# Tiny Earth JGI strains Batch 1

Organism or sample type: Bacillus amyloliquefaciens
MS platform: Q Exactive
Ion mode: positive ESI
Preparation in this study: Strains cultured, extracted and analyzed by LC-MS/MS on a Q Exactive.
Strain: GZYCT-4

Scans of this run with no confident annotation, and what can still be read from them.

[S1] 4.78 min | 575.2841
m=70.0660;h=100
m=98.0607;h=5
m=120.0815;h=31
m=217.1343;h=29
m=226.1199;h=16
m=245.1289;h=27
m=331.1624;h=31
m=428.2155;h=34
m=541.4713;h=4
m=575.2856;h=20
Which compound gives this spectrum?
Likely NC(=O)CCC(NC(=O)C1CCCN1C(=O)C1CCCN1C(=O)C(N)Cc1ccccc1)C(=O)NC(CO)C(=O)O or a close isomer (C27H38N6O8, [M+H]+). Likely class: Polypeptides.
Assigned peaks: m/z 575.2856 C27H39N6O8+ (precursor); m/z 428.2155 C18H30N5O7+; m/z 331.1624 C13H23N4O6+; m/z 245.1289 C14H17N2O2+; m/z 226.1199 C10H16N3O3+; m/z 217.1343 C13H17N2O+; m/z 120.0815 C8H10N+; m/z 98.0607 C5H8NO+; m/z 70.0660 C4H8N+
Chance of each structure for C27H38N6O8 [M+H]+: NC(=O)CCC(NC(=O)C1CCCN1C(=O)C1CCCN1C(=O)C(N)Cc1ccccc1)C(=O)NC(CO)C(=O)O (0.72); something else (0.28)

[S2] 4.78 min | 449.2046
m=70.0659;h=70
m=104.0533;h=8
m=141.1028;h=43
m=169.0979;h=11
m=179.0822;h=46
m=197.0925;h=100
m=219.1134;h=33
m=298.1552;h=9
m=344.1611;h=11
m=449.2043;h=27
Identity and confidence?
Fragments with one fitting formula: 169.0979 C8H13N2O2+, 141.1028 C7H13N2O+. Formula: undetermined. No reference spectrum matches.

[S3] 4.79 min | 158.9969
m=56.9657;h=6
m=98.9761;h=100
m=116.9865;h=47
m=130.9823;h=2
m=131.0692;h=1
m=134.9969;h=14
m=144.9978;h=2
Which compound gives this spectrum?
Reads as inorganic or metal-containing ion.
